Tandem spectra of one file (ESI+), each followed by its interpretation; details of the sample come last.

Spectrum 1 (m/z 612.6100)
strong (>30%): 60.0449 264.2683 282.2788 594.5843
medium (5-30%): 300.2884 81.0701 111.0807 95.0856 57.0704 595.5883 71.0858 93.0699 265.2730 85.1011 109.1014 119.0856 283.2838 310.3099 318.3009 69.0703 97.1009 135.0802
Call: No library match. Formula candidates: C42H78NO+ (score 0.16, explains 72%). Small ions: 119.0856 C9H11+, 109.1014 C8H13+, 97.1009 C7H13+, 95.0856 C7H11+, 93.0699 C7H9+, 85.1011 C6H13+, 81.0701 C6H9+, 71.0858 C5H11+, 69.0703 C5H9+, 60.0449 C2H6NO+, 57.0704 C4H9+. Elutes at 6.3 min.

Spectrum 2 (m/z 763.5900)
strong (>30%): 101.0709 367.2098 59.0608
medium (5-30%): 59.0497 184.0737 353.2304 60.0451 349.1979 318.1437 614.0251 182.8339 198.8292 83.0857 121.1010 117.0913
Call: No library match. Formula: undetermined. Small ions: 121.1010 C9H13+, 101.0709 C4H9N2O+, 83.0857 C6H11+, 60.0451 C2H6NO+, 59.0608 C2H7N2+, 59.0497 C3H7O+. Elutes at 7.4 min.

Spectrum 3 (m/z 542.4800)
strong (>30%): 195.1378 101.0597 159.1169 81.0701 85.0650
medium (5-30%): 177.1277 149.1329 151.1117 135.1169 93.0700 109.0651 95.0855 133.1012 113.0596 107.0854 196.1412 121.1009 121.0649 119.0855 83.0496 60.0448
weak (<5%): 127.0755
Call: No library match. Formula candidates: C32H64NO5+ (score 0.57, explains 97%). Assuming C32H64NO5+: peaks explained: 195.1378 C12H19O2+, 177.1277 C12H17O+, 159.1169 C12H15+, 151.1117 C10H15O+, 149.1329 C11H17+, 135.1169 C10H15+, 133.1012 C10H13+, 127.0755 C7H11O2+, 121.1009 C9H13+, 121.0649 C8H9O+, 119.0855 C9H11+, 113.0596 C6H9O2+, 109.0651 C7H9O+, 107.0854 C8H11+, 101.0597 C5H9O2+, 95.0855 C7H11+, 93.0700 C7H9+, 85.0650 C5H9O+, 83.0496 C5H7O+, 81.0701 C6H9+. Elutes at 6.3 min.

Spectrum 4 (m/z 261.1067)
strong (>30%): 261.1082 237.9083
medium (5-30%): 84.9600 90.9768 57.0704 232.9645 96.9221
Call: Reads as inorganic or metal-containing ion. Elutes at 9.0 min.

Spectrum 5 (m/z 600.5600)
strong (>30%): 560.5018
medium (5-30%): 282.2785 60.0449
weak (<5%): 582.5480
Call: Ion formula probably C36H74NO5+. This scan alone may not settle the call. Some main peaks are unassigned, so the spectrum may be mixed. Elutes at 7.0 min.

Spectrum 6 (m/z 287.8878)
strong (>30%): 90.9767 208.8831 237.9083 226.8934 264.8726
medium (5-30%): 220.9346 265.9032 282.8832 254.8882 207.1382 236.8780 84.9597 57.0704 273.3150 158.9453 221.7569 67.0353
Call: Reads as inorganic or metal-containing ion. Elutes at 8.4 min.

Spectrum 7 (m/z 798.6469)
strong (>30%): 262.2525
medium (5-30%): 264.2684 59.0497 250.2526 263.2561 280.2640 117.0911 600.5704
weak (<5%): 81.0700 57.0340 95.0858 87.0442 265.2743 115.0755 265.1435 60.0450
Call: A weak lead: HexCer 40:2;O3, C46H87NO9, [M+H]+. This scan alone may not settle the call. Elutes at 7.3 min.
Annotated peaks: 57.0340 = C3H5O+; 59.0497 = C3H7O+; 81.0700 = C6H9+; 95.0858 = C7H11+; 117.0911 = C6H13O2+; 250.2526 = C17H32N+; 262.2525 = C18H32N+; 264.2684 = C18H34N+; 280.2640 = C18H34NO+; 600.5704 = C40H74NO2+ (loss of C6H14O7)

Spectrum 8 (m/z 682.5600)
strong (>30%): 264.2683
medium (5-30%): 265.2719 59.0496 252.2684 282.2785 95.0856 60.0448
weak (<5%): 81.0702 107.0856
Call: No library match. Formula candidates: C40H76NO7+ (score 0.51, explains 88%). Top candidate: [M+H]+ of C40H75NO7. Assuming C40H76NO7+: fragments: 282.2785 C18H36NO+, 264.2683 C18H34N+, 252.2684 C17H34N+, 107.0856 C8H11+, 95.0856 C7H11+, 81.0702 C6H9+, 60.0448 C2H6NO+, 59.0496 C3H7O+. Elutes at 6.2 min.

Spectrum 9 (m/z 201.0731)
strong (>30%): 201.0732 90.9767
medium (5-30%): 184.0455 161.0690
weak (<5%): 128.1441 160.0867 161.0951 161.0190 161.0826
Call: Ion formula probably C8H10N4NaO+. Another ion of the same compound would help confirm this. Elutes at 7.5 min.

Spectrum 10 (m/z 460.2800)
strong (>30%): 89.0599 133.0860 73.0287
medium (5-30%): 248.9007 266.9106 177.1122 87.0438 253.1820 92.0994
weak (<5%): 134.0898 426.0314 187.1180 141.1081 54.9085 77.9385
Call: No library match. Formula candidates: C25H38N3O5+ (score 0.14, explains 59%). Small ions: 89.0599 C4H9O2+, 87.0438 C4H7O2+, 73.0287 C3H5O2+. Commonly read as 89.0599 (polyethylene glycol unit), though other structures fit. Elutes at 8.0 min.

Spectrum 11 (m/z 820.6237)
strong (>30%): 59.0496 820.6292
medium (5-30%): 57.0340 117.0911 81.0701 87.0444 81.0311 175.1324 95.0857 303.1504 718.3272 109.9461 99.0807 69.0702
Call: Probably HexCer 40:2;O3, C46H87NO9, as [M+Na]+. Another ion of the same compound would help confirm this. Elutes at 7.4 min.
Annotated peaks: 57.0340 = C3H5O+; 59.0496 = C3H7O+; 69.0702 = C5H9+; 81.0311 = C3H6NaO+; 81.0701 = C6H9+; 87.0444 = C4H7O2+; 95.0857 = C7H11+; 99.0807 = C6H11O+; 117.0911 = C6H13O2+; 175.1324 = C9H19O3+; 820.6292 = C46H87NNaO9+ precursor

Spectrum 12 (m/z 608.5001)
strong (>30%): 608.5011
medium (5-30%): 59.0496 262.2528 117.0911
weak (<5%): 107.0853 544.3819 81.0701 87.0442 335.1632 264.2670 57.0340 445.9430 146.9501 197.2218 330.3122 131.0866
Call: Probably Cer 38:5;O2, C38H67NO3, as [M+Na]+. Another ion of the same compound would help confirm this. Elutes at 6.4 min.
Annotated peaks: 57.0340 = C3H5O+; 59.0496 = C3H7O+; 81.0701 = C6H9+; 87.0442 = C4H7O2+; 107.0853 = C8H11+; 117.0911 = C6H13O2+; 131.0866 = C10H11+; 262.2528 = C18H32N+; 330.3122 = C21H41NNa+; 608.5011 = C38H67NNaO3+ precursor

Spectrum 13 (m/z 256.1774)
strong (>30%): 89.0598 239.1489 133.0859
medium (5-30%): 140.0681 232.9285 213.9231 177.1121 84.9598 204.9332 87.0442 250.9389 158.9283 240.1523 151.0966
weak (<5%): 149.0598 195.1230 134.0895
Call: Likely pentaethylene glycol, OCCOCCOCCOCCOCCO or a close isomer (C10H22O6, [M+NH4]+). Likely class: Organooxygen compounds. Elutes at 8.6 min.
Candidates for C10H22O6 [M+NH4]+, with the chance of each: pentaethylene glycol, OCCOCCOCCOCCOCCO: 41%; none of these: 59%
Annotated peaks: 87.0442 = C4H7O2+ (loss of C6H19NO4); 89.0598 = C4H9O2+ (loss of C6H17NO4); 133.0859 = C6H13O3+ (loss of C4H13NO3); 151.0966 = C6H15O4+ (loss of C4H11NO2); 177.1121 = C8H17O4+ (loss of C2H9NO2); 239.1489 = C10H23O6+ (loss of NH3)

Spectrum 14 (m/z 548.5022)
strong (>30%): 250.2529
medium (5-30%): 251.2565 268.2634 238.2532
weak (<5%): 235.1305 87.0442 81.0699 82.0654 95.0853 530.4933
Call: A weak lead: Cer 35:3;O2, C35H65NO3, [M+H]+. Elutes at 6.3 min.
Annotated peaks: 81.0699 = C6H9+; 87.0442 = C4H7O2+; 238.2532 = C16H32N+; 250.2529 = C17H32N+; 268.2634 = C17H34NO+

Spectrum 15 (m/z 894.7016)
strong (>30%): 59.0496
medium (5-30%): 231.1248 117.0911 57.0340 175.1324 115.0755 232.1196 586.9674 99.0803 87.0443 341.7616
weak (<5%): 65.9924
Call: Probably HexCer 44:1;O4, C50H97NO10, as [M+Na]+. Another ion of the same compound would help confirm this. Elutes at 7.2 min.
Annotated peaks: 57.0340 = C3H5O+; 59.0496 = C3H7O+; 87.0443 = C4H7O2+; 99.0803 = C6H11O+; 115.0755 = C6H11O2+; 117.0911 = C6H13O2+; 175.1324 = C9H19O3+; 231.1248 = C14H17NO2+•; 232.1196 = C10H18NO5+

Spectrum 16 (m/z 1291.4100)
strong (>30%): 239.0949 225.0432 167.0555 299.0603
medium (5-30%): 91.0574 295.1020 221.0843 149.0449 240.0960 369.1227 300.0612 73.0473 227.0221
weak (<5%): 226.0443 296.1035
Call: Reads as siloxane background ion. Elutes at 7.6 min.

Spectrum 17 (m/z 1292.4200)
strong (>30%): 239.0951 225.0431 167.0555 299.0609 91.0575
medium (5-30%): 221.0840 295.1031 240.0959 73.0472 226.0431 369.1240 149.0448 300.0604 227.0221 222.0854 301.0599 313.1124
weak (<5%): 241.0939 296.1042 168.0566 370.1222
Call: Reads as siloxane background ion. Elutes at 7.3 min.

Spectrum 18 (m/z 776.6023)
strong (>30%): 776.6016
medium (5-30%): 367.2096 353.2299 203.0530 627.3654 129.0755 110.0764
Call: A weak lead: HexCer 38:2;O2, C44H83NO8, [M+Na]+. This scan alone may not settle the call. Elutes at 6.7 min.
Annotated peaks: 203.0530 = C6H12NaO6+; 776.6016 = C44H83NNaO8+ precursor

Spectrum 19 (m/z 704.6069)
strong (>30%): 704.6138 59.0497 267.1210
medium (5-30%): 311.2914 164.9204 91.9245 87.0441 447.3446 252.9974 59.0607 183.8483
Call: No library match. Formula: undetermined. Small ions: 87.0441 C4H7O2+, 59.0607 C2H7N2+, 59.0497 C3H7O+. Elutes at 7.5 min.

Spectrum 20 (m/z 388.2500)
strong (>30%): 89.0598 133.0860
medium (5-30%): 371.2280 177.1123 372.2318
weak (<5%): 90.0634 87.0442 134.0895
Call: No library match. Formula candidates: C20H38NO4S+ (score 0.14, explains 79%). Small ions: 89.0598 C4H9O2+. Commonly read as 89.0598 (polyethylene glycol unit), though other structures fit. Elutes at 6.5 min.

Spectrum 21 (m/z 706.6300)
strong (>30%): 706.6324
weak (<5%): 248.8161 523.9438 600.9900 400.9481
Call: Composition C42H85NNaO5+; not identified further. Another ion of the same compound would help confirm this. Elutes at 6.7 min.

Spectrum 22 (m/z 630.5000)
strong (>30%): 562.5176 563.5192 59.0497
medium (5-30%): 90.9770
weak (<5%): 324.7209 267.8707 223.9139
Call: Reads as inorganic or metal-containing ion. Elutes at 7.4 min.

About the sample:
Organism: Homo sapiens
Instrument: Q Exactive
Study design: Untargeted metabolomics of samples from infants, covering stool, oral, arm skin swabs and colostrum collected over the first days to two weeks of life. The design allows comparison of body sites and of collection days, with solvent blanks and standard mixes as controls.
Extract: ethanol-water (9:1)
Time: day 2
Method: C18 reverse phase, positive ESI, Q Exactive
Tags: SEED, untargeted metabolomics, fecal
MassIVE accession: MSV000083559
